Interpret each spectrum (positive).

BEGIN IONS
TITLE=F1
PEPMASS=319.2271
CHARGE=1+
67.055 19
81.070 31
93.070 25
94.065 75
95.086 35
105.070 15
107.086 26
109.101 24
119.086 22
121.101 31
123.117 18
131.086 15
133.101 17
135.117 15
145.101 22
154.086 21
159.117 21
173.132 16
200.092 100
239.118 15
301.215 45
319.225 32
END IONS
The ion is C20H31O3+. Confidence 1.00. It comes off at 3.3 min.
Possible structures (probability): Steviol, C=C1CC23CCC4C(C)(C(=O)O)CCCC4(C)C2CCC1(O)C3 as [M+H]+ (18%); CC1CCC2(CO)C(C(=O)O)=CCCC2C1(C)CCC(CO)CCO as [M+H-2H2O]+ (3%); other (79%)
Peak formulas, by exact mass: 319.225: C20H31O3+ precursor; 301.215: C20H29O2+ loss of H2O; 173.132: C13H17+ loss of C7H14O3; 159.117: C12H15+ loss of C8H16O3; 145.101: C11H13+ loss of C9H18O3; 135.117: C10H15+ loss of C10H16O3; 133.101: C10H13+ loss of C10H18O3; 131.086: C10H11+ loss of C10H20O3; 123.117: C9H15+ loss of C11H16O3; 121.101: C9H13+ loss of C11H18O3; 119.086: C9H11+; 109.101: C8H13+; 107.086: C8H11+; 105.070: C8H9+; 95.086: C7H11+; 93.070: C7H9+; 81.070: C6H9+; 67.055: C5H7+

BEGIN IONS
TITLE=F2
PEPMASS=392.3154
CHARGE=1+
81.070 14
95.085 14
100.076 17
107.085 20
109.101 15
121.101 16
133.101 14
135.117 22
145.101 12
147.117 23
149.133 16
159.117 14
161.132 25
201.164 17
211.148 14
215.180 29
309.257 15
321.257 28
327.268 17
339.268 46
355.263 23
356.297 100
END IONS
[M+H]+ of C24H41NO3; a weak lead is CC(CCC(N)=O)C1CCC2C3CCC4CC(O)CCC4(C)C3CC(O)C12C or something close to it. Confidence 0.52. It comes off at 3.6 min.
Possible structures for C24H41NO3 [M+H]+ (probability): CC(CCC(N)=O)C1CCC2C3CCC4CC(O)CCC4(C)C3CC(O)C12C (38%); CC(CCC(N)=O)C1CCC2C3C(O)CC4CC(O)CCC4(C)C3CCC12C (11%); other (51%)
Peak formulas, by exact mass: 356.297: C24H38NO+ loss of 2 H2O; 339.268: C24H35O+ loss of 2 H2O + NH3; 327.268: C23H35O+ loss of CH7NO2; 321.257: C24H33+ loss of H9NO3; 309.257: C23H33+ loss of CH9NO3; 215.180: C16H23+ loss of C8H19NO3; 211.148: C16H19+ loss of C8H23NO3; 201.164: C15H21+ loss of C9H21NO3; 161.132: C12H17+; 159.117: C12H15+; 149.133: C11H17+; 147.117: C11H15+; 145.101: C11H13+; 135.117: C10H15+; 133.101: C10H13+; 121.101: C9H13+; 109.101: C8H13+; 107.085: C8H11+; 100.076: C5H10NO+; 95.085: C7H11+; 81.070: C6H9+

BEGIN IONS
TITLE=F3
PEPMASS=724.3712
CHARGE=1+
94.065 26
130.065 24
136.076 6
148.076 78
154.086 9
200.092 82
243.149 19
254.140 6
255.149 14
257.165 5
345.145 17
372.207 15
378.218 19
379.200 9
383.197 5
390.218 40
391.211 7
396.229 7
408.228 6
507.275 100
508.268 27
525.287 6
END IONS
Small ions: 136.076 C8H10NO+, 130.065 C9H8N+, 94.065 C6H8N+. Possible markers: 130.065 (indole methylene). Formula: undetermined. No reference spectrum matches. It comes off at 3.2 min.

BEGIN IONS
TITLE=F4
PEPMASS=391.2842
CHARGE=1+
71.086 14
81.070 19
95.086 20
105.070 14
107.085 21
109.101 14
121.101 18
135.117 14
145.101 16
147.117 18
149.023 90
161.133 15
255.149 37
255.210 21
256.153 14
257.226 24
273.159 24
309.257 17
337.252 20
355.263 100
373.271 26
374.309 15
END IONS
Likely formula C24H38O4 ([M+H]+, ion C24H39O4+). Likely class: Steroids and steroid derivatives. Confidence 0.82. It comes off at 3.5 min.
Possible structures for C24H38O4 [M+H]+ (probability): 3alpha,12alpha-Dihydroxy-5beta-chol-22-en-24-oic Acid, CC(C=CC(=O)O)C1CCC2C3CCC4CC(O)CCC4(C)C3CC(O)C12C (5%); 3alpha,7beta-Dihydroxy-5beta-chol-22-en-24-oic Acid, CC(C=CC(=O)O)C1CCC2C3C(O)CC4CC(O)CCC4(C)C3CCC12C (4%); 3beta-Hydroxy-11-oxo-5beta-cholan-24-oic Acid, CC(CCC(=O)O)C1CCC2C3CCC4CC(O)CCC4(C)C3C(=O)CC12C (3%); other (88%)
Peak formulas, by exact mass: 355.263: C24H35O2+ loss of 2 H2O; 337.252: C24H33O+ loss of 3 H2O; 309.257: C23H33+ loss of CH6O4; 257.226: C19H29+ loss of C5H10O4; 255.210: C19H27+ loss of C5H12O4; 161.133: C12H17+; 149.023: C8H5O3+; 147.117: C11H15+; 145.101: C11H13+; 135.117: C10H15+; 121.101: C9H13+; 109.101: C8H13+; 107.085: C8H11+; 105.070: C8H9+; 95.086: C7H11+; 81.070: C6H9+; 71.086: C5H11+

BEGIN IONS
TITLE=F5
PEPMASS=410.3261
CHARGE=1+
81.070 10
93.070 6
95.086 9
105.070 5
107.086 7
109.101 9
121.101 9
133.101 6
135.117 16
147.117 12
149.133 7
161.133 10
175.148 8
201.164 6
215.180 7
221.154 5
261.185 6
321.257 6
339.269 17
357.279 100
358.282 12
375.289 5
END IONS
Likely Deoxycholic acid, CC(CCC(=O)O)C1CCC2C3CCC4CC(O)CCC4(C)C3CC(O)C12C or a close isomer (C24H40O4, [M+NH4]+). Confidence 0.83. It comes off at 3.7 min.
Possible structures for C24H40O4 [M+NH4]+ (probability): Deoxycholic acid, CC(CCC(=O)O)C1CCC2C3CCC4CC(O)CCC4(C)C3CC(O)C12C (40%); Hyodeoxycholic acid, CC(CCC(=O)O)C1CCC2C3CC(O)C4CC(O)CCC4(C)C3CCC12C (8%); ChenoDeoxyCholic acid, CC(CCC(=O)O)C1CCC2C3C(O)CC4CC(O)CCC4(C)C3CCC12C (8%); CC(CCC(=O)O)C1CCC2C3CCC4CC(O)CCC4(C)C3C(O)CC12C (4%); 11beta,12beta-Dihydroxy-5beta-cholan-24-oic Acid, CC(CCC(=O)O)C1CCC2C3CCC4CCCCC4(C)C3C(O)C(O)C12C (4%); other (36%)
Peak formulas, by exact mass: 375.289: C24H39O3+ loss of H2O + NH3; 357.279: C24H37O2+ loss of 2 H2O + NH3; 339.269: C24H35O+ loss of H9NO3; 321.257: C24H33+ loss of H11NO4; 221.154: C14H21O2+ loss of C10H23NO2; 215.180: C16H23+ loss of C8H21NO4; 201.164: C15H21+; 175.148: C13H19+; 161.133: C12H17+; 149.133: C11H17+; 147.117: C11H15+; 135.117: C10H15+; 133.101: C10H13+; 121.101: C9H13+; 109.101: C8H13+; 107.086: C8H11+; 105.070: C8H9+; 95.086: C7H11+; 93.070: C7H9+; 81.070: C6H9+

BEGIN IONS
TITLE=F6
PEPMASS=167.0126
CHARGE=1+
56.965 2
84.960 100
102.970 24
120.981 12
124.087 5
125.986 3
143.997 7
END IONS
Likely inorganic or metal-containing ion. Confidence 0.80. It comes off at 3.8 min.

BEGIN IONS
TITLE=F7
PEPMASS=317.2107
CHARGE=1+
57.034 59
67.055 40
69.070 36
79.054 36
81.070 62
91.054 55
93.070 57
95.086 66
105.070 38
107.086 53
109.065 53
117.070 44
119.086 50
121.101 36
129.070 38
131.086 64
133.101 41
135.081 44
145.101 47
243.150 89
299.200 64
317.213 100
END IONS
The ion is C20H29O3+. Confidence 1.00. It comes off at 3.7 min.
Possible structures for C20H28O3 [M+H]+ (probability): Cafestol, CC12CCc3occc3C1CCC13CC(CCC12)C(O)(CO)C3 (20%); C=CC1(C)CC2CCC3C(C)(C(=O)O)CCCC3(C)C2=CC1=O (6%); CC(C)c1ccc2c(c1)C(O)CC1C(C)(C(=O)O)CCCC21C (3%); other (71%)
Peak formulas, by exact mass: 317.213: C20H29O3+ precursor; 299.200: C20H27O2+ loss of H2O; 145.101: C11H13+ loss of C9H16O3; 135.081: C9H11O+ loss of C11H18O2; 133.101: C10H13+ loss of C10H16O3; 131.086: C10H11+ loss of C10H18O3; 129.070: C10H9+ loss of C10H20O3; 121.101: C9H13+ loss of C11H16O3; 119.086: C9H11+ loss of C11H18O3; 117.070: C9H9+; 109.065: C7H9O+; 107.086: C8H11+; 105.070: C8H9+; 95.086: C7H11+; 93.070: C7H9+; 91.054: C7H7+; 81.070: C6H9+; 79.054: C6H7+; 69.070: C5H9+; 67.055: C5H7+; 57.034: C3H5O+

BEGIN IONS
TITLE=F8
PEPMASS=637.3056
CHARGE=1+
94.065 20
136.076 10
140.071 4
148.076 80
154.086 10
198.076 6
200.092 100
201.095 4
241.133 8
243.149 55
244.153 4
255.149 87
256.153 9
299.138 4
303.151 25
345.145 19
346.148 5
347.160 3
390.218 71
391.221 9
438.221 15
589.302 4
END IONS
Small ions: 154.086 C8H12NO2+, 136.076 C8H10NO+, 94.065 C6H8N+. Formula: undetermined. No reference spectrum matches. It comes off at 3.1 min.

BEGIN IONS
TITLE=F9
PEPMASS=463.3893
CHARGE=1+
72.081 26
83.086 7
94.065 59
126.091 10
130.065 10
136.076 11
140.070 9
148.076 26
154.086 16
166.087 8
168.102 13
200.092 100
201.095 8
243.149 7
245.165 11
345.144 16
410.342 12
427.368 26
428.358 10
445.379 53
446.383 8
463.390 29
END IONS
Ion formula probably C28H51N2O3+. Confidence 0.80. It comes off at 2.9 min.
Possible structures for C28H50N2O3 [M+H]+ (probability): xestospongin B, OC12CCCCCCC3CCN4CCCC(CCCCCCC5CCN(CCC1)C2O5)C4O3 (21%); CC(CCC(=O)NCCN(C)C)C1CCC2C3CCC4CC(O)CCC4(C)C3CC(O)C12C (3%); other (76%)
Peak formulas, by exact mass: 463.390: C28H51N2O3+ precursor; 445.379: C28H49N2O2+ loss of H2O; 427.368: C28H47N2O+ loss of 2 H2O; 410.342: C28H44NO+ loss of 2 H2O + NH3; 245.165: C15H21N2O+; 243.149: C15H19N2O+; 168.102: C9H14NO2+; 166.087: C9H12NO2+; 154.086: C8H12NO2+; 148.076: C9H10NO+; 140.070: C7H10NO2+; 136.076: C8H10NO+; 130.065: C9H8N+; 126.091: C7H12NO+; 94.065: C6H8N+; 83.086: C6H11+; 72.081: C4H10N+

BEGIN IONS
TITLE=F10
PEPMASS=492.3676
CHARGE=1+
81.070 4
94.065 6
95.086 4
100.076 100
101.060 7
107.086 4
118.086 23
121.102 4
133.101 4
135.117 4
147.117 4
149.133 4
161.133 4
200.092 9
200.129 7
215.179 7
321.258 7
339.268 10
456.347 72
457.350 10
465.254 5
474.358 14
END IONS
Likely Val-DCA, CC(C)C(NC(=O)CCC(C)C1CCC2C3CCC4CC(O)CCC4(C)C3CC(O)C12C)C(=O)O or a close isomer (C29H49NO5, [M+H]+). Confidence 0.72. It comes off at 3.5 min.
Peak formulas, by exact mass: 474.358: C29H48NO4+ loss of H2O; 456.347: C29H46NO3+ loss of 2 H2O; 215.179: C16H23+; 200.129: C10H18NO3+; 200.092: C9H14NO4+; 121.102: C9H13+; 118.086: C5H12NO2+; 101.060: C5H9O2+; 100.076: C5H10NO+; 94.065: C6H8N+; 81.070: C6H9+

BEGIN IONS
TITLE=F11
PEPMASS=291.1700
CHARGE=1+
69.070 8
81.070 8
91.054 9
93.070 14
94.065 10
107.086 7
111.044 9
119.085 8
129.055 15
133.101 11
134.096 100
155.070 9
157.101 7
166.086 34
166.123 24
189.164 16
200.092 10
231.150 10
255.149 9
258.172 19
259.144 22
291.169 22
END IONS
Ion formula probably C16H23N2O3+. Confidence 0.68. It comes off at 3.0 min.
Peak formulas, by exact mass: 291.169: C16H23N2O3+ precursor; 259.144: C15H19N2O2+ loss of CH4O; 255.149: C16H19N2O+ loss of 2 H2O; 231.150: C14H19N2O+ loss of C2H4O2; 189.164: C14H21+ loss of C2H2N2O3; 166.123: C10H16NO+ loss of C6H7NO2; 166.086: C9H12NO2+ loss of C7H11NO; 157.101: C12H13+ loss of C4H10N2O3; 155.070: C8H11O3+ loss of C8H12N2; 134.096: C9H12N+ loss of C7H11NO3; 133.101: C10H13+ loss of C6H10N2O3; 129.055: C6H9O3+ loss of C10H14N2; 119.085: C9H11+ loss of C7H12N2O3; 111.044: C6H7O2+ loss of C10H16N2O; 107.086: C8H11+ loss of C8H12N2O3; 94.065: C6H8N+ loss of C10H15NO3; 93.070: C7H9+ loss of C9H14N2O3; 91.054: C7H7+; 81.070: C6H9+; 69.070: C5H9+

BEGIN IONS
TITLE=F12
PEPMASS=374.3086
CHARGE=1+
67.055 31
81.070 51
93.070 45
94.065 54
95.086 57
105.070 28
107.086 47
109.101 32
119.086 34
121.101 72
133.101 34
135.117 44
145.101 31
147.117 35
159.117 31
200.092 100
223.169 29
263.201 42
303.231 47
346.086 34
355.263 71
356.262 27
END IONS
Small ions: 159.117 C12H15+, 147.117 C11H15+, 145.101 C11H13+, 135.117 C10H15+, 133.101 C10H13+, 121.101 C9H13+, 119.086 C9H11+, 109.101 C8H13+, 107.086 C8H11+, 105.070 C8H9+, 95.086 C7H11+, 94.065 C6H8N+, 93.070 C7H9+, 81.070 C6H9+, 67.055 C5H7+. Formula: undetermined. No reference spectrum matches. It comes off at 3.4 min.

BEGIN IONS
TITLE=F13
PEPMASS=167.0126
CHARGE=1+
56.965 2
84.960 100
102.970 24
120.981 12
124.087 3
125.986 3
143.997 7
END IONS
Likely inorganic or metal-containing ion. Confidence 0.80. It comes off at 3.3 min.

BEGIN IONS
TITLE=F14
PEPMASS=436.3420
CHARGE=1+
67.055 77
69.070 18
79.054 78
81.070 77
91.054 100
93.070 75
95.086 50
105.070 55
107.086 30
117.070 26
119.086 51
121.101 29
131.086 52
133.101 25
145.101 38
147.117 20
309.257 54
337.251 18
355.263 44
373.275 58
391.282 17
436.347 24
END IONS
Tentatively the lipid MG 23:5 (C26H42O4, [M+NH4]+). Confidence 0.61. It comes off at 3.8 min.
Peak formulas, by exact mass: 436.347: C26H46NO4+ precursor; 373.275: C24H37O3+ loss of C2H9NO; 355.263: C24H35O2+ loss of C2H11NO2; 309.257: C23H33+ loss of C3H13NO4; 147.117: C11H15+; 145.101: C11H13+; 133.101: C10H13+; 131.086: C10H11+; 121.101: C9H13+; 119.086: C9H11+; 117.070: C9H9+; 107.086: C8H11+; 105.070: C8H9+; 95.086: C7H11+; 93.070: C7H9+; 91.054: C7H7+; 81.070: C6H9+; 79.054: C6H7+; 69.070: C5H9+; 67.055: C5H7+

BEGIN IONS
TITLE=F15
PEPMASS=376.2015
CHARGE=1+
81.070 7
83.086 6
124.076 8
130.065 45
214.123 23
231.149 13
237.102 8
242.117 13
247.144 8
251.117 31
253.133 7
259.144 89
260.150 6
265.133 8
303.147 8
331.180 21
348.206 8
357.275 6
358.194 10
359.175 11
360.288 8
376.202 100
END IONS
Likely formula C23H25N3O2 ([M+H]+, ion C23H26N3O2+). Confidence 0.85. It comes off at 3.4 min.
Peak formulas, by exact mass: 376.202: C23H26N3O2+ precursor; 359.175: C23H23N2O2+ loss of NH3; 348.206: C22H26N3O+ loss of CO; 331.180: C22H23N2O+ loss of CH3NO; 265.133: C17H17N2O+ loss of C6H9NO; 259.144: C15H19N2O2+ loss of C8H7N; 253.133: C16H17N2O+ loss of C7H9NO; 251.117: C16H15N2O+ loss of C7H11NO; 247.144: C14H19N2O2+ loss of C9H7N; 242.117: C15H16NO2+ loss of C8H10N2; 237.102: C15H13N2O+ loss of C8H13NO; 231.149: C14H19N2O+ loss of C9H7NO; 214.123: C14H16NO+ loss of C9H10N2O; 130.065: C9H8N+; 124.076: C7H10NO+; 83.086: C6H11+; 81.070: C6H9+

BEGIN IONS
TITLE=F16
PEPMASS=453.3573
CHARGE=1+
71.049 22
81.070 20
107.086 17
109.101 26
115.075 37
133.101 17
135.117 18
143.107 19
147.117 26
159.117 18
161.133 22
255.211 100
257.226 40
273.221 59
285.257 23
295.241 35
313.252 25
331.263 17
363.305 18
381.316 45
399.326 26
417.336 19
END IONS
Likely formula C27H48O5 ([M+H]+, ion C27H49O5+). Confidence 0.99. It comes off at 3.3 min.
Peak formulas, by exact mass: 417.336: C27H45O3+ loss of 2 H2O; 399.326: C27H43O2+ loss of 3 H2O; 381.316: C27H41O+ loss of H8O4; 363.305: C27H39+ loss of H10O5; 161.133: C12H17+; 159.117: C12H15+; 147.117: C11H15+; 143.107: C8H15O2+; 135.117: C10H15+; 133.101: C10H13+; 115.075: C6H11O2+; 109.101: C8H13+; 107.086: C8H11+; 81.070: C6H9+; 71.049: C4H7O+

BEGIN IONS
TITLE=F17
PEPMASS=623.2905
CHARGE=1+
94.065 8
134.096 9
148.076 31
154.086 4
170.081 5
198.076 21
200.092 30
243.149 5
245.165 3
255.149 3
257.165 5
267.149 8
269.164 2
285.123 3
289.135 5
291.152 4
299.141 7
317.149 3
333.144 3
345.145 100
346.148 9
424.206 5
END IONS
Small ions: 134.096 C9H12N+, 94.065 C6H8N+. Formula: undetermined. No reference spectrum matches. It comes off at 2.9 min.

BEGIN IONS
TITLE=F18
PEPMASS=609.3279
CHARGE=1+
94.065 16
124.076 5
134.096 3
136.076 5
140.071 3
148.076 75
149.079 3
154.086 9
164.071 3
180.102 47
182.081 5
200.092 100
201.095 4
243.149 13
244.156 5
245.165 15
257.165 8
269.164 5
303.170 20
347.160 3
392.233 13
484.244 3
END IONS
Likely formula C33H44N4O7 ([M+H]+, ion C33H45N4O7+). This scan alone may not settle the call. Confidence 0.81. It comes off at 2.9 min.
Possible structures for C33H44N4O7 [M+H]+ (probability): CCC1=C(C)C(Cc2[nH]c(Cc3[nH]c(CC4NC(=O)C(C)=C4CCO)c(C)c3CCC(=O)O)c(CCC(=O)O)c2C)NC1=O (25%); CC=C1C(=O)NC(Cc2[nH]c(Cc3[nH]c(=CC4NC(=O)C(C)C4CC)c(=CO)c3CCC(=O)O)c(CCC(=O)O)c2C)C1C (3%); CCC1C(=O)NC(Cc2[nH]c(Cc3[nH]c(C=C4NC(=O)C(C)C4CC)c(C)c3CCC(=O)O)c(CCC(=O)O)c2C)C1=CO (3%); other (69%)
Peak formulas, by exact mass: 392.233: C24H30N3O2+; 303.170: C17H23N2O3+; 269.164: C17H21N2O+; 257.165: C16H21N2O+; 245.165: C15H21N2O+; 243.149: C15H19N2O+; 200.092: C9H14NO4+; 182.081: C9H12NO3+; 180.102: C10H14NO2+; 154.086: C8H12NO2+; 148.076: C9H10NO+; 136.076: C8H10NO+; 124.076: C7H10NO+; 94.065: C6H8N+

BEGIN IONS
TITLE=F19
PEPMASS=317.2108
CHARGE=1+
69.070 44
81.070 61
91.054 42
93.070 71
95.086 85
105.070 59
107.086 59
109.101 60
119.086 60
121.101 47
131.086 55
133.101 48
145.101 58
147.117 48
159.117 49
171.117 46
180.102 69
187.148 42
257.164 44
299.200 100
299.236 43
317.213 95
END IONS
[M+H]+ of C20H28O3; best candidate, uncertain: hydroxyretinoate, CC(C=CC1=C(C)C(O)CCC1(C)C)=CC=CC(C)=CC(=O)O. Confidence 0.53. It comes off at 3.5 min.
Possible structures for C20H28O3 [M+H]+ (probability): hydroxyretinoate, CC(C=CC1=C(C)C(O)CCC1(C)C)=CC=CC(C)=CC(=O)O (53%); other (47%)
Peak formulas, by exact mass: 317.213: C20H29O3+ precursor; 299.200: C20H27O2+ loss of H2O; 187.148: C14H19+ loss of C6H10O3; 171.117: C13H15+ loss of C7H14O3; 159.117: C12H15+ loss of C8H14O3; 147.117: C11H15+ loss of C9H14O3; 145.101: C11H13+ loss of C9H16O3; 133.101: C10H13+ loss of C10H16O3; 131.086: C10H11+ loss of C10H18O3; 121.101: C9H13+ loss of C11H16O3; 119.086: C9H11+ loss of C11H18O3; 109.101: C8H13+; 107.086: C8H11+; 105.070: C8H9+; 95.086: C7H11+; 93.070: C7H9+; 91.054: C7H7+; 81.070: C6H9+; 69.070: C5H9+

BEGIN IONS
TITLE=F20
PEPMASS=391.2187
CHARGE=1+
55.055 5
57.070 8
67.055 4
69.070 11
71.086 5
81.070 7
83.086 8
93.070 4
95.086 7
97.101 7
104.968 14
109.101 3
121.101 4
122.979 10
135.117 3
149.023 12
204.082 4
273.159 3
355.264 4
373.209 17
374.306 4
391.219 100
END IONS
Losses from the precursor: H2O to 373.209. Small ions: 135.117 C10H15+, 121.101 C9H13+, 109.101 C8H13+, 97.101 C7H13+, 95.086 C7H11+, 93.070 C7H9+, 83.086 C6H11+, 81.070 C6H9+, 71.086 C5H11+, 69.070 C5H9+, 67.055 C5H7+, 57.070 C4H9+, 55.055 C4H7+. Formula: undetermined. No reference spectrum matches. It comes off at 3.7 min.

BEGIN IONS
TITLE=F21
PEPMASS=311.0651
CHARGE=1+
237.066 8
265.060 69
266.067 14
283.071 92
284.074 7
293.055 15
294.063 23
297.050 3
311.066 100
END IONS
Likely formula C16H10N2O5 ([M+H]+, ion C16H11N2O5+). Confidence 0.84. It comes off at 3.1 min.
Peak formulas, by exact mass: 311.066: C16H11N2O5+ precursor; 294.063: C16H10N2O4+•; 293.055: C16H9N2O4+ loss of H2O; 283.071: C15H11N2O4+ loss of CO; 265.060: C15H9N2O3+ loss of CH2O2; 237.066: C14H9N2O2+ loss of C2H2O3

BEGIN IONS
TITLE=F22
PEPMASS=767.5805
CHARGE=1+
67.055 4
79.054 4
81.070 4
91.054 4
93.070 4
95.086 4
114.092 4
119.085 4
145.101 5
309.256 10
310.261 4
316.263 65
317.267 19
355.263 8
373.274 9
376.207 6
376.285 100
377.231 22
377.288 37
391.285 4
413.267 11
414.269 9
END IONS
The ion is C48H79O7+. This ion alone may not settle the call. It comes off at 3.8 min.

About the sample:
Source given for the study: environmental samples
Instrument: Q Exactive
Preparation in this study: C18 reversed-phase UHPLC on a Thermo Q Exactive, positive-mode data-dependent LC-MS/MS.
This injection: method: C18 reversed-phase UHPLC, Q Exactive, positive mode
Data set: EMP 500 Metabolomics
Keywords: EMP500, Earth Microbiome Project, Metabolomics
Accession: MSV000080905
